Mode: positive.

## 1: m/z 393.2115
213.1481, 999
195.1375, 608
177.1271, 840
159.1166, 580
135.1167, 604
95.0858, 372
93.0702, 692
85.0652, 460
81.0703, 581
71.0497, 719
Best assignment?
Tentative composition C18H33O9+. Collision energy 27.5.
Peak assignments: 213.1481 C12H21O3+; 195.1375 C12H19O2+; 177.1271 C12H17O+; 159.1166 C12H15+; 135.1167 C10H15+; 95.0858 C7H11+; 93.0702 C7H9+; 85.0652 C5H9O+; 81.0703 C6H9+; 71.0497 C4H7O+

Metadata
Organism listed for the study: Prunus persica
Instrument: Q Exactive
Title: Reference metabolome of Prunus persica, several tissues, redundant spectra removed
